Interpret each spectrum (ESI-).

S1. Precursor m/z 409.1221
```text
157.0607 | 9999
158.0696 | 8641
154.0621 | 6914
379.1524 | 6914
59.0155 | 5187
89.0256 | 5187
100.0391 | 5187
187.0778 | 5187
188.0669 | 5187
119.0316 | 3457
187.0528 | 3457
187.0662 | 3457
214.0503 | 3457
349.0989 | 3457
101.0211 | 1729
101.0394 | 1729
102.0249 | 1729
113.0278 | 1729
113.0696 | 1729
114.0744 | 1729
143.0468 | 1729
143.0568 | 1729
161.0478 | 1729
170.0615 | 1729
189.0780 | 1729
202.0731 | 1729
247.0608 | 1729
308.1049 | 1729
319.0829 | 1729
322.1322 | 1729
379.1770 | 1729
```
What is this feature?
Losses from the precursor: C2H4O2 to 349.0989. Fragments with one fitting formula: 101.0394 C8H5-. Eluted at 6.5 min.

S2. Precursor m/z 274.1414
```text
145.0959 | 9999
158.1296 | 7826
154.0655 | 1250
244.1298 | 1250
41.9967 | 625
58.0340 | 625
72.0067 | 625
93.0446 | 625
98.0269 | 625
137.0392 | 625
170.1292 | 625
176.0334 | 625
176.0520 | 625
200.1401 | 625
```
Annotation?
Losses from the precursor: CH2O to 244.1298. Ion formula probably C11H20N3O5-. A better scan would help confirm this. Eluted at 6.6 min.

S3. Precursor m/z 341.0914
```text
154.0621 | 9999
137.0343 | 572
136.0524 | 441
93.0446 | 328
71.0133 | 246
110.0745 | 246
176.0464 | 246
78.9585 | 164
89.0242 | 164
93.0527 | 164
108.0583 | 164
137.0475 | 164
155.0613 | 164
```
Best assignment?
Ranked ion formulas (unconfirmed): C21H13N2O3-, score 0.14; C15H18ClN2O5-, score 0.09. Eluted at 6.5 min.

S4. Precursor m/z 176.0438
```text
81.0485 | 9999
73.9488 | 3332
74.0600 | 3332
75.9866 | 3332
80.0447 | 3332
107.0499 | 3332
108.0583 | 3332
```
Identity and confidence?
Ion formula C6H7N3NaO2-; adduct and structure open. This ion alone may not settle the call. Some main peaks are unassigned, so the spectrum may be mixed. Eluted at 6.6 min.

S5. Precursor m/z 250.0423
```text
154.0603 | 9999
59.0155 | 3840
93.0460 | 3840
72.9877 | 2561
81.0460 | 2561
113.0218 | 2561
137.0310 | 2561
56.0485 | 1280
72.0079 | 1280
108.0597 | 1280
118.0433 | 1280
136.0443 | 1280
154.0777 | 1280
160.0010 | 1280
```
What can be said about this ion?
Fragments with one fitting formula: 81.0460 C4H5N2-, 72.0079 C2H2NO2-. Eluted at 6.5 min.

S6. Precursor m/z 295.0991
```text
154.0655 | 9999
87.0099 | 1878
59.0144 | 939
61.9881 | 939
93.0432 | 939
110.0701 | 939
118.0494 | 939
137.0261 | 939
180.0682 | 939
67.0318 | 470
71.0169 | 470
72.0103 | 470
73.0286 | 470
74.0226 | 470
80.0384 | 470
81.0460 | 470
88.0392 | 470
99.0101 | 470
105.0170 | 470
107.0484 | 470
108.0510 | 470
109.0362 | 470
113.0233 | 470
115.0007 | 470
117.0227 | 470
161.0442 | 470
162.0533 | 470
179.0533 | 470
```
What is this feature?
Fragments with one fitting formula: 87.0099 C3H3O3-, 59.0144 C2H3O2-. Eluted at 6.5 min.

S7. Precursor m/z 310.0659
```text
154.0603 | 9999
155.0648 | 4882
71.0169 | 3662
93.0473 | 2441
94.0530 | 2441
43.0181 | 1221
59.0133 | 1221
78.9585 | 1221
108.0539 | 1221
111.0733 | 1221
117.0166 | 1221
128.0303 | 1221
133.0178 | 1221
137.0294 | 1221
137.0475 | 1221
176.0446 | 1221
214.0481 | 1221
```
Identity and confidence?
Ion formula probably C10H11F3N3O5-. This ion alone may not settle the call. Estimated probability 0.67. Eluted at 6.5 min.

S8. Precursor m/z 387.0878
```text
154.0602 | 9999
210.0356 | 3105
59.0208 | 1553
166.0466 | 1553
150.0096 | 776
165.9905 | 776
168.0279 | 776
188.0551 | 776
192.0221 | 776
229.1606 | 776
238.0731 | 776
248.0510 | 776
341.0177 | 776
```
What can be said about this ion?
No confident match or formula. Eluted at 6.6 min.

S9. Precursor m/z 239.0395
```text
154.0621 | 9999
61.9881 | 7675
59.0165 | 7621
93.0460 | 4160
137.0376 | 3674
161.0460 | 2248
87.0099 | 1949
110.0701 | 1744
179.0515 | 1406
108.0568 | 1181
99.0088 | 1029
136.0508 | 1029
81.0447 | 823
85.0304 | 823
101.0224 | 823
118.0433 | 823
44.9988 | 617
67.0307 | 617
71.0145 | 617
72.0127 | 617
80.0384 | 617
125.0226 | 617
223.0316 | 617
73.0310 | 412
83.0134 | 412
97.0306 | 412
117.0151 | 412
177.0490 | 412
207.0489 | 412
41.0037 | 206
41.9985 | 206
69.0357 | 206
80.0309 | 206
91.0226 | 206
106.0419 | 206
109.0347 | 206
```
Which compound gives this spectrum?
Ion formula C7H11O9-; adduct and structure open. This ion alone may not settle the call. Some main peaks are unassigned, so the spectrum may be mixed. Eluted at 6.5 min.

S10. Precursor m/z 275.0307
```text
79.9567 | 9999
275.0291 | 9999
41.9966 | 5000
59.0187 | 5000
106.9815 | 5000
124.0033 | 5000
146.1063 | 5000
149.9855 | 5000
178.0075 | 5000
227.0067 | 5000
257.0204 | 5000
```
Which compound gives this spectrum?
Losses from the precursor: H2O to 257.0204. Likely Glutaurine, NC(CCC(=O)NCCS(=O)(=O)O)C(=O)O (C7H14N2O6S, [M+Na-2H]-). This ion alone may not settle the call. Estimated probability 0.75. Eluted at 6.6 min.

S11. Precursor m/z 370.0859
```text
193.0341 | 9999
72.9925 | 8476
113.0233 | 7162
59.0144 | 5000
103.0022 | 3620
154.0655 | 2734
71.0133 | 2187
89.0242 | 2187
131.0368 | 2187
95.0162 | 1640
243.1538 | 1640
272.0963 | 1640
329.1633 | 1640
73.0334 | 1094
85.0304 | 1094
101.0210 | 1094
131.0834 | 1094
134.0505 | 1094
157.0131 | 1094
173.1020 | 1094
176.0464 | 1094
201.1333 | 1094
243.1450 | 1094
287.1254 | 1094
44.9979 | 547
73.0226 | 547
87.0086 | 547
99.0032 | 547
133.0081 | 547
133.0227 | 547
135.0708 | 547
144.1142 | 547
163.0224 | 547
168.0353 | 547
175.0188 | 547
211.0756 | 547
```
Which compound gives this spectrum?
Fragments with one fitting formula: 103.0022 C3H3O4-, 89.0242 C3H5O3-, 87.0086 C3H3O3-, 85.0304 C4H5O2-, 72.9925 C2HO3-, 71.0133 C3H3O2-, 59.0144 C2H3O2-. Often a marker: 89.0242 (lactate); isomers are possible. Eluted at 6.5 min.

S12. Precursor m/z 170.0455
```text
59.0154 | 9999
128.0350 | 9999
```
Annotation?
Losses from the precursor: C2H2O to 128.0350. Ion formula C7H8NO4-; adduct and structure open. Estimated probability 0.98. Eluted at 6.6 min.

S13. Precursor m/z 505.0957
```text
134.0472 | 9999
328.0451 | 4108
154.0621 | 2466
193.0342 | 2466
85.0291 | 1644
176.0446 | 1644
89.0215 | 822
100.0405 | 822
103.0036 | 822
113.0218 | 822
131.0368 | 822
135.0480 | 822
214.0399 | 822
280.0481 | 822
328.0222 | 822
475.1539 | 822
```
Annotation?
Fragments with one fitting formula: 103.0036 C3H3O4-, 100.0405 C4H6NO2-. Eluted at 6.5 min.

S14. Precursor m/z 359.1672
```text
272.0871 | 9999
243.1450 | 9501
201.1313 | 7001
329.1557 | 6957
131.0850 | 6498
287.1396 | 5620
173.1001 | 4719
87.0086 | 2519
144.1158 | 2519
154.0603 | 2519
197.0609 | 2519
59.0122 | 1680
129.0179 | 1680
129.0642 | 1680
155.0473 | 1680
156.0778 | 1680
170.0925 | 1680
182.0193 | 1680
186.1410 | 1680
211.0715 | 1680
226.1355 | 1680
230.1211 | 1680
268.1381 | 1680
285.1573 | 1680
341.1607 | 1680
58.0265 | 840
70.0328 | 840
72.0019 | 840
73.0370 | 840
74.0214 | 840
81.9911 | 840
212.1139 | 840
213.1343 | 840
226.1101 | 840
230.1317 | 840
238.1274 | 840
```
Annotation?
Losses from the precursor: CH2O to 329.1557. Fragments with one fitting formula: 87.0086 C3H3O3-. Eluted at 6.5 min.

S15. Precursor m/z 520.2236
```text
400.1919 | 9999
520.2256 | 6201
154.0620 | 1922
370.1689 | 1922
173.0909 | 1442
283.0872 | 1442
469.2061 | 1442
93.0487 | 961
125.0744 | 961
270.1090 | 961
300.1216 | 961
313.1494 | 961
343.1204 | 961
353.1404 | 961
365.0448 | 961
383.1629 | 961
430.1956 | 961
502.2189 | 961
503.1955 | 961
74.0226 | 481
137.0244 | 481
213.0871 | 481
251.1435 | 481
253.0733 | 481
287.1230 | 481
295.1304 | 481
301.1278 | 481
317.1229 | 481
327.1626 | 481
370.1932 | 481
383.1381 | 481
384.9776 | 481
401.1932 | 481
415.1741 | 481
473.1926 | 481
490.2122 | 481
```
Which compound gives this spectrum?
Unassigned. Eluted at 6.5 min.

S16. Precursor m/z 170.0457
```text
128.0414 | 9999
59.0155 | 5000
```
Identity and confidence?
Ion formula probably C7H8NO4-. A better scan would help confirm this. Some main peaks are unassigned, so the spectrum may be mixed. Eluted at 6.6 min.

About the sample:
Organism or sample type: Homo sapiens
Acquired on: ABI Sciex 6600 TripleTOF
Genotype: wild type
Material: Cultured cells
Strain: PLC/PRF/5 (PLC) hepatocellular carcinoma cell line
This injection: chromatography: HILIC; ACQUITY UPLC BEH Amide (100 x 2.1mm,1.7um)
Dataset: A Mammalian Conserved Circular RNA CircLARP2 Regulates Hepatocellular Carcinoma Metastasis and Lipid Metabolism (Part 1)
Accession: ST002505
